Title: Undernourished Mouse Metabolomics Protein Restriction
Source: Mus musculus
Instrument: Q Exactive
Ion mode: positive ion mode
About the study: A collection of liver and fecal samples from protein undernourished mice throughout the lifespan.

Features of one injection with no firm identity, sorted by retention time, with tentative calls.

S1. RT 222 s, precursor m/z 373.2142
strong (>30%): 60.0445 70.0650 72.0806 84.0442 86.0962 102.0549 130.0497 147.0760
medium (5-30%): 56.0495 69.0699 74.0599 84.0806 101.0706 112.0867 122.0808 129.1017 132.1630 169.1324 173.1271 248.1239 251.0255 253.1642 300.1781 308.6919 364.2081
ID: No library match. No formula scored well. Small ions: 147.0760 C5H11N2O3+, 130.0497 C5H8NO3+, 129.1017 C6H13N2O+, 122.0808 C4H12NO3+, 112.0867 C5H10N3+, 102.0549 C4H8NO2+, 101.0706 C4H9N2O+, 86.0962 C5H12N+, 84.0806 C5H10N+, 84.0442 C4H6NO+, 74.0599 C3H8NO+, 72.0806 C4H10N+, 70.0650 C4H8N+, 69.0699 C5H9+, 60.0445 C2H6NO+, 56.0495 C3H6N+. Often a marker: 86.0962 (leucine or isoleucine immonium), 84.0806 (lysine or pipecolate immonium), 84.0442 (glutamate or glutamine fragment); isomers are possible.

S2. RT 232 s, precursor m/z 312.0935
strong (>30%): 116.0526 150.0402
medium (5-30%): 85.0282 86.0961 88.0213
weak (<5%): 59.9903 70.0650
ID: Likely CCN(CC)C(=S)SC1OC(CO)C(O)C(O)C1O (C11H21NO5S2, [M+H]+).
Structure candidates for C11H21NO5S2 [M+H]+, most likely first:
72% CCN(CC)C(=S)SC1OC(CO)C(O)C(O)C1O
28% none of these
Peak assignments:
59.9903 CH2NS+
70.0650 C4H8N+
85.0282 C4H5O2+
86.0961 C5H12N+
88.0213 C3H6NS+
116.0526 C5H10NS+ (*C(=S)N(CC)CC)
150.0402 C5H12NS2+ (*SC(=S)N(CC)CC)

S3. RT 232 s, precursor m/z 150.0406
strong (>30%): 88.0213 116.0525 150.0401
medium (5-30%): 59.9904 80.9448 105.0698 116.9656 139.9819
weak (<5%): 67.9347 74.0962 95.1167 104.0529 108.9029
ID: Likely Diethyldithiocarbamic acid, CCN(CC)C(=S)S (C5H11NS2, [M+H]+). Likely class: Thioureas.
Structure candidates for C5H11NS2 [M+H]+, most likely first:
76% Diethyldithiocarbamic acid, CCN(CC)C(=S)S
24% none of these
Peak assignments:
59.9904 CH2NS+
74.0962 C4H12N+ (*N(CC)CC)
88.0213 C3H6NS+
116.0525 C5H10NS+
150.0401 C5H12NS2+ (precursor)

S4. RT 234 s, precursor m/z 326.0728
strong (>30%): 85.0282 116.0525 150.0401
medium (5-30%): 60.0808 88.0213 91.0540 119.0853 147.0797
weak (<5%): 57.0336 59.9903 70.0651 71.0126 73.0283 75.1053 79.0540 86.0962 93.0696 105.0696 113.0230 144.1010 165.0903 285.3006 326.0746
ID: Likely CCN(CC)C(=S)SC1OC(C(=O)O)C(O)C(O)C1O (C11H19NO6S2, [M+H]+).
Structure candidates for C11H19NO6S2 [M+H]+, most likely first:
75% CCN(CC)C(=S)SC1OC(C(=O)O)C(O)C(O)C1O
25% none of these
Peak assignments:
60.0808 C3H10N+
73.0283 C3H5O2+
79.0540 C6H7+
85.0282 C4H5O2+
88.0213 C3H6NS+
91.0540 C7H7+
105.0696 C8H9+
113.0230 C5H5O3+
116.0525 C5H10NS+ (*C(=S)N(CC)CC)
119.0853 C9H11+
147.0797 C10H11O+
150.0401 C5H12NS2+ (*SC(=S)N(CC)CC)
326.0746 C11H20NO6S2+ (precursor)

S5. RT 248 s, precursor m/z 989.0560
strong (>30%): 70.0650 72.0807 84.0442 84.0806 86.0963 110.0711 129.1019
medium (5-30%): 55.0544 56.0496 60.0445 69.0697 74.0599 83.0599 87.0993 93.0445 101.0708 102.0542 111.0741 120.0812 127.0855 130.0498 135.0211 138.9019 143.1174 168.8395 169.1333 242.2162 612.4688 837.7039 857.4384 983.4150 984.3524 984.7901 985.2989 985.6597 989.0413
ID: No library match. No formula scored well. Small ions: 169.1333 C9H17N2O+, 143.1174 C7H15N2O+, 130.0498 C5H8NO3+, 129.1019 C6H13N2O+, 110.0711 C5H8N3+, 102.0542 C4H8NO2+, 101.0708 C4H9N2O+, 93.0445 C5H5N2+, 86.0963 C5H12N+, 84.0806 C5H10N+, 84.0442 C4H6NO+, 83.0599 C4H7N2+, 74.0599 C3H8NO+, 72.0807 C4H10N+, 70.0650 C4H8N+, 69.0697 C5H9+, 60.0445 C2H6NO+, 56.0496 C3H6N+, 55.0544 C4H7+. Often a marker: 110.0711 (histidine immonium), 86.0963 (leucine or isoleucine immonium), 84.0806 (lysine or pipecolate immonium); isomers are possible.

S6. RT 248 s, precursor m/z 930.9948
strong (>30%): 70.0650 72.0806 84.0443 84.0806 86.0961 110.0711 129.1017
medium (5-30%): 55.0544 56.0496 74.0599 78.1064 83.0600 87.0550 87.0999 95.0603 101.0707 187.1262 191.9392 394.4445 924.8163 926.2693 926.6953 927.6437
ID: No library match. No formula scored well. Small ions: 129.1017 C6H13N2O+, 110.0711 C5H8N3+, 101.0707 C4H9N2O+, 95.0603 C5H7N2+, 87.0550 C3H7N2O+, 86.0961 C5H12N+, 84.0806 C5H10N+, 84.0443 C4H6NO+, 83.0600 C4H7N2+, 74.0599 C3H8NO+, 72.0806 C4H10N+, 70.0650 C4H8N+, 56.0496 C3H6N+, 55.0544 C4H7+. Often a marker: 110.0711 (histidine immonium), 86.0961 (leucine or isoleucine immonium), 84.0806 (lysine or pipecolate immonium); isomers are possible.

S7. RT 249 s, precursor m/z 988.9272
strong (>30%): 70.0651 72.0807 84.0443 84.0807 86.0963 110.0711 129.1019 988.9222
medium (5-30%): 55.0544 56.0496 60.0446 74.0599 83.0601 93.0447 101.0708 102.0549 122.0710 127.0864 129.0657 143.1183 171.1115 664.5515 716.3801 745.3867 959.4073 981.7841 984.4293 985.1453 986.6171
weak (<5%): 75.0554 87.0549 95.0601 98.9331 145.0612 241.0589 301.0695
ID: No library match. No formula scored well. Small ions: 129.1019 C6H13N2O+, 129.0657 C5H9N2O2+, 127.0864 C6H11N2O+, 122.0710 C6H8N3+, 110.0711 C5H8N3+, 102.0549 C4H8NO2+, 101.0708 C4H9N2O+, 93.0447 C5H5N2+, 86.0963 C5H12N+, 84.0807 C5H10N+, 84.0443 C4H6NO+, 83.0601 C4H7N2+, 74.0599 C3H8NO+, 72.0807 C4H10N+, 70.0651 C4H8N+, 60.0446 C2H6NO+, 56.0496 C3H6N+, 55.0544 C4H7+. Often a marker: 110.0711 (histidine immonium), 86.0963 (leucine or isoleucine immonium), 84.0807 (lysine or pipecolate immonium); isomers are possible.

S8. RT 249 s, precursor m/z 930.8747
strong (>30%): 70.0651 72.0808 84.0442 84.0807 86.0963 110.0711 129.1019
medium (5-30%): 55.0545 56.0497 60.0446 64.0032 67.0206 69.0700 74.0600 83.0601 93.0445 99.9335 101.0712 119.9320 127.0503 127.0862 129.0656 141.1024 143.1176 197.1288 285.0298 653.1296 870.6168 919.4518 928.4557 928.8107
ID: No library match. No formula scored well. Small ions: 143.1176 C7H15N2O+, 141.1024 C7H13N2O+, 129.1019 C6H13N2O+, 129.0656 C5H9N2O2+, 127.0862 C6H11N2O+, 127.0503 C5H7N2O2+, 110.0711 C5H8N3+, 101.0712 C4H9N2O+, 93.0445 C5H5N2+, 86.0963 C5H12N+, 84.0807 C5H10N+, 84.0442 C4H6NO+, 83.0601 C4H7N2+, 74.0600 C3H8NO+, 72.0808 C4H10N+, 70.0651 C4H8N+, 69.0700 C5H9+, 60.0446 C2H6NO+, 56.0497 C3H6N+, 55.0545 C4H7+. Often a marker: 110.0711 (histidine immonium), 86.0963 (leucine or isoleucine immonium), 84.0807 (lysine or pipecolate immonium); isomers are possible.

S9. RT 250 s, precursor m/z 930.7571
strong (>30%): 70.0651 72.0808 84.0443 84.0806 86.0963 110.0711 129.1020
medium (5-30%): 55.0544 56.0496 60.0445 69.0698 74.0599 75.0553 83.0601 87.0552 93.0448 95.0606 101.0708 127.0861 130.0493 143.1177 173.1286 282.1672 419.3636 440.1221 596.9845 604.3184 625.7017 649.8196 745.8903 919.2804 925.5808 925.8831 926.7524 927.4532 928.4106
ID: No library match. No formula scored well. Small ions: 173.1286 C8H17N2O2+, 143.1177 C7H15N2O+, 130.0493 C5H8NO3+, 129.1020 C6H13N2O+, 127.0861 C6H11N2O+, 110.0711 C5H8N3+, 101.0708 C4H9N2O+, 95.0606 C5H7N2+, 93.0448 C5H5N2+, 87.0552 C3H7N2O+, 86.0963 C5H12N+, 84.0806 C5H10N+, 84.0443 C4H6NO+, 83.0601 C4H7N2+, 75.0553 C2H7N2O+, 74.0599 C3H8NO+, 72.0808 C4H10N+, 70.0651 C4H8N+, 69.0698 C5H9+, 60.0445 C2H6NO+, 56.0496 C3H6N+, 55.0544 C4H7+. Often a marker: 110.0711 (histidine immonium), 86.0963 (leucine or isoleucine immonium), 84.0806 (lysine or pipecolate immonium); isomers are possible.

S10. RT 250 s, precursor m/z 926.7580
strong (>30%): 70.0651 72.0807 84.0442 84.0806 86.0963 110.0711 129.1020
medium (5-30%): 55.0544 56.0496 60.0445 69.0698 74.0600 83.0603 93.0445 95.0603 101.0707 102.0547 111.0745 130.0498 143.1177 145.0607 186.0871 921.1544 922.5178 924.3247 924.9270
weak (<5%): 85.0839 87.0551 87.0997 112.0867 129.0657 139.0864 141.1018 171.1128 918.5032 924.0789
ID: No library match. No formula scored well. Small ions: 145.0607 C5H9N2O3+, 143.1177 C7H15N2O+, 130.0498 C5H8NO3+, 129.1020 C6H13N2O+, 110.0711 C5H8N3+, 102.0547 C4H8NO2+, 101.0707 C4H9N2O+, 95.0603 C5H7N2+, 93.0445 C5H5N2+, 86.0963 C5H12N+, 84.0806 C5H10N+, 84.0442 C4H6NO+, 83.0603 C4H7N2+, 74.0600 C3H8NO+, 72.0807 C4H10N+, 70.0651 C4H8N+, 69.0698 C5H9+, 60.0445 C2H6NO+, 56.0496 C3H6N+, 55.0544 C4H7+. Often a marker: 110.0711 (histidine immonium), 86.0963 (leucine or isoleucine immonium), 84.0806 (lysine or pipecolate immonium); isomers are possible.

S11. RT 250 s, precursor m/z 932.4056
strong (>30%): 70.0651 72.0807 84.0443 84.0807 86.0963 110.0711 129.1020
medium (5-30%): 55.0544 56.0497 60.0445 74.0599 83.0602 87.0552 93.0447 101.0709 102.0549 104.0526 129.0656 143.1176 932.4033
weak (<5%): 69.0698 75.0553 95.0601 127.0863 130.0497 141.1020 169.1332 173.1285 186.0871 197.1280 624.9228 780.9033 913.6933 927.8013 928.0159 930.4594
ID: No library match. No formula scored well. Small ions: 143.1176 C7H15N2O+, 129.1020 C6H13N2O+, 129.0656 C5H9N2O2+, 110.0711 C5H8N3+, 102.0549 C4H8NO2+, 101.0709 C4H9N2O+, 93.0447 C5H5N2+, 87.0552 C3H7N2O+, 86.0963 C5H12N+, 84.0807 C5H10N+, 84.0443 C4H6NO+, 83.0602 C4H7N2+, 74.0599 C3H8NO+, 72.0807 C4H10N+, 70.0651 C4H8N+, 60.0445 C2H6NO+, 56.0497 C3H6N+, 55.0544 C4H7+. Often a marker: 110.0711 (histidine immonium), 86.0963 (leucine or isoleucine immonium), 84.0807 (lysine or pipecolate immonium); isomers are possible.

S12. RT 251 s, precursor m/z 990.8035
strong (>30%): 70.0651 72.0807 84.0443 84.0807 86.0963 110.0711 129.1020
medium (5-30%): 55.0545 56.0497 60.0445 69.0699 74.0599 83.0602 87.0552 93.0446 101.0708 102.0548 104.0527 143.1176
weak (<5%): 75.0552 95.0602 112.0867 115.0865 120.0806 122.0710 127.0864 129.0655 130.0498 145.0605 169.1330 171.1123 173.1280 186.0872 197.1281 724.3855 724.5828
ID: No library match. No formula scored well. Small ions: 143.1176 C7H15N2O+, 129.1020 C6H13N2O+, 110.0711 C5H8N3+, 102.0548 C4H8NO2+, 101.0708 C4H9N2O+, 93.0446 C5H5N2+, 87.0552 C3H7N2O+, 86.0963 C5H12N+, 84.0807 C5H10N+, 84.0443 C4H6NO+, 83.0602 C4H7N2+, 74.0599 C3H8NO+, 72.0807 C4H10N+, 70.0651 C4H8N+, 69.0699 C5H9+, 60.0445 C2H6NO+, 56.0497 C3H6N+, 55.0545 C4H7+. Often a marker: 110.0711 (histidine immonium), 86.0963 (leucine or isoleucine immonium), 84.0807 (lysine or pipecolate immonium); isomers are possible.

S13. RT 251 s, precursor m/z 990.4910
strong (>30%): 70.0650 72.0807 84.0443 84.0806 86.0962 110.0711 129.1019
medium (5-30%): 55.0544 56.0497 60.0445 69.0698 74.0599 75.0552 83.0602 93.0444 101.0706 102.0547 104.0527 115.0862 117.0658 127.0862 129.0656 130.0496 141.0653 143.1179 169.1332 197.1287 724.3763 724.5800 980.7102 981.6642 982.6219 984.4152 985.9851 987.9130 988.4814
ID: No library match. No formula scored well. Small ions: 169.1332 C9H17N2O+, 143.1179 C7H15N2O+, 141.0653 C6H9N2O2+, 130.0496 C5H8NO3+, 129.1019 C6H13N2O+, 129.0656 C5H9N2O2+, 127.0862 C6H11N2O+, 117.0658 C4H9N2O2+, 115.0862 C5H11N2O+, 110.0711 C5H8N3+, 102.0547 C4H8NO2+, 101.0706 C4H9N2O+, 93.0444 C5H5N2+, 86.0962 C5H12N+, 84.0806 C5H10N+, 84.0443 C4H6NO+, 83.0602 C4H7N2+, 75.0552 C2H7N2O+, 74.0599 C3H8NO+, 72.0807 C4H10N+, 70.0650 C4H8N+, 69.0698 C5H9+, 60.0445 C2H6NO+, 56.0497 C3H6N+, 55.0544 C4H7+. Often a marker: 110.0711 (histidine immonium), 86.0962 (leucine or isoleucine immonium), 84.0806 (lysine or pipecolate immonium); isomers are possible.

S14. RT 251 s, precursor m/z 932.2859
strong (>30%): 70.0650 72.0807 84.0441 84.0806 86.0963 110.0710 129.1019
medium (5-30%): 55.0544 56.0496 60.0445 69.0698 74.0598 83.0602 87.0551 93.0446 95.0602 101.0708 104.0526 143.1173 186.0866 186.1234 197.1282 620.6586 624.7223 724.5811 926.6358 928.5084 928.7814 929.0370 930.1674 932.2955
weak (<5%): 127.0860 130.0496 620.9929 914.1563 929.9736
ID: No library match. No formula scored well. Small ions: 143.1173 C7H15N2O+, 129.1019 C6H13N2O+, 110.0710 C5H8N3+, 101.0708 C4H9N2O+, 95.0602 C5H7N2+, 93.0446 C5H5N2+, 87.0551 C3H7N2O+, 86.0963 C5H12N+, 84.0806 C5H10N+, 84.0441 C4H6NO+, 83.0602 C4H7N2+, 74.0598 C3H8NO+, 72.0807 C4H10N+, 70.0650 C4H8N+, 69.0698 C5H9+, 60.0445 C2H6NO+, 56.0496 C3H6N+, 55.0544 C4H7+. Often a marker: 110.0710 (histidine immonium), 86.0963 (leucine or isoleucine immonium), 84.0806 (lysine or pipecolate immonium); isomers are possible.

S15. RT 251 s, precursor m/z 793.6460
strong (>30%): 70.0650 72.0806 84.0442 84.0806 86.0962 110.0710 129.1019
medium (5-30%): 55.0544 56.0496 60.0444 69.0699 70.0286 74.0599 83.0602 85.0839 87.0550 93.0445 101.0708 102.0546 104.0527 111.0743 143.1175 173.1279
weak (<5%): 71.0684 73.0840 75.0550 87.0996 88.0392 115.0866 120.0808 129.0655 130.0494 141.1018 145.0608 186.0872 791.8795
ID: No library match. No formula scored well. Small ions: 173.1279 C8H17N2O2+, 143.1175 C7H15N2O+, 129.1019 C6H13N2O+, 110.0710 C5H8N3+, 102.0546 C4H8NO2+, 101.0708 C4H9N2O+, 93.0445 C5H5N2+, 87.0550 C3H7N2O+, 86.0962 C5H12N+, 84.0806 C5H10N+, 84.0442 C4H6NO+, 83.0602 C4H7N2+, 74.0599 C3H8NO+, 72.0806 C4H10N+, 70.0650 C4H8N+, 70.0286 C3H4NO+, 69.0699 C5H9+, 60.0444 C2H6NO+, 56.0496 C3H6N+, 55.0544 C4H7+. Often a marker: 110.0710 (histidine immonium), 86.0962 (leucine or isoleucine immonium), 84.0806 (lysine or pipecolate immonium); isomers are possible.

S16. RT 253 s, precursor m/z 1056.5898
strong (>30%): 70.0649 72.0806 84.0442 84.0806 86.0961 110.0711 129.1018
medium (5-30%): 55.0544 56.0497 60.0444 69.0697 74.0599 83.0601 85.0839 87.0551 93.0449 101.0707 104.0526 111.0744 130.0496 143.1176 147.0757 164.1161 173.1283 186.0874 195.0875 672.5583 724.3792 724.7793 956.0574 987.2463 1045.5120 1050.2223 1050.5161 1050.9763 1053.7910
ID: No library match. No formula scored well. Small ions: 173.1283 C8H17N2O2+, 147.0757 C5H11N2O3+, 143.1176 C7H15N2O+, 130.0496 C5H8NO3+, 129.1018 C6H13N2O+, 110.0711 C5H8N3+, 101.0707 C4H9N2O+, 93.0449 C5H5N2+, 87.0551 C3H7N2O+, 86.0961 C5H12N+, 84.0806 C5H10N+, 84.0442 C4H6NO+, 83.0601 C4H7N2+, 74.0599 C3H8NO+, 72.0806 C4H10N+, 70.0649 C4H8N+, 69.0697 C5H9+, 60.0444 C2H6NO+, 56.0497 C3H6N+, 55.0544 C4H7+. Often a marker: 110.0711 (histidine immonium), 86.0961 (leucine or isoleucine immonium), 84.0806 (lysine or pipecolate immonium); isomers are possible.
